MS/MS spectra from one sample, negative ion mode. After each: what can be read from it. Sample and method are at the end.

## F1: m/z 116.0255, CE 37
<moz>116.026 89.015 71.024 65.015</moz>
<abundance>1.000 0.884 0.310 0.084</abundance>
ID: Likely formula C6H3N3 ([M-H]-, ion C6H2N3-). The spectrum may be mixed. Eluted at 15.3 min.

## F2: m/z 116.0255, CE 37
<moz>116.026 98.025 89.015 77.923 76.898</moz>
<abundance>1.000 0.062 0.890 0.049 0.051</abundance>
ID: Likely formula C6H3N3 ([M-H]-, ion C6H2N3-). The spectrum may be mixed. Eluted at 13.2 min.

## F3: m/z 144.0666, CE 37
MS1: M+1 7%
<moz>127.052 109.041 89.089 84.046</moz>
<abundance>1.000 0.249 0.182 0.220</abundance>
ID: Ion formula C6H10NO3-; adduct and structure open. Much of the strong signal is not assigned to this ion. Eluted at 14.4 min.

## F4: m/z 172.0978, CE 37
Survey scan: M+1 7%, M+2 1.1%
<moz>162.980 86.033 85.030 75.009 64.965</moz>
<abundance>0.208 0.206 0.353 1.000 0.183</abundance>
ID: Likely formula C8H15NO3 ([M-H]-, ion C8H14NO3-). Eluted at 14.7 min.
Fragment ions: 75.009 = C2H3O3-; 85.030 = C4H5O2-

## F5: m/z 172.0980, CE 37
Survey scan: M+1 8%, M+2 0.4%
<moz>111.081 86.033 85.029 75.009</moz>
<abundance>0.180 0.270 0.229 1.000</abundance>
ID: Likely formula C8H15NO3 ([M-H]-, ion C8H14NO3-). Eluted at 15.1 min.
Fragment ions: 75.009 = C2H3O3-; 85.029 = C4H5O2-; 111.081 = C7H11O-

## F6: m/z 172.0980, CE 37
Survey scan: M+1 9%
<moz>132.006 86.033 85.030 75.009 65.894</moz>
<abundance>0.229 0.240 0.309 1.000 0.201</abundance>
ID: Likely formula C8H15NO3 ([M-H]-, ion C8H14NO3-). Eluted at 14.3 min.
Fragment ions: 75.009 = C2H3O3-; 85.030 = C4H5O2-

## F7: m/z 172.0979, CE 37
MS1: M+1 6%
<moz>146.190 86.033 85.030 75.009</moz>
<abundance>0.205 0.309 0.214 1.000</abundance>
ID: Likely formula C8H15NO3 ([M-H]-, ion C8H14NO3-). Eluted at 13.8 min.
Fragment ions: 75.009 = C2H3O3-; 85.030 = C4H5O2-

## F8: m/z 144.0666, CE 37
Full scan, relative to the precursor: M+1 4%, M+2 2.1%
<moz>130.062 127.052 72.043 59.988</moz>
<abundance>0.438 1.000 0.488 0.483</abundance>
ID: Best ion formula, uncertain: C6H10NO3-. Much of the strong signal is not assigned to this ion. Eluted at 14.0 min.

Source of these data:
Sample origin: Mus musculus
Acquired on: Thermo Q Exactive Plus Orbitrap
Preparation in this study: Hepatocytes extracted on dry ice with 80:20 methanol:water, dried, reconstituted in acetonitrile:methanol:water; mixed mode HILICpak VT50 2D column, Q Exactive Plus, negative ESI, full MS 65-975 m/z.
Material: primary hepatocytes
Treatment: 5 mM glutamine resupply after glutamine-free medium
Genotype: GLS2 knockout
Time: 60 min after glutamine
Sample: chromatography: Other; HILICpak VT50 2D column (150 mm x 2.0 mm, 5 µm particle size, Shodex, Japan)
Data set: GLS2KO vs WT mouse hepatocytes
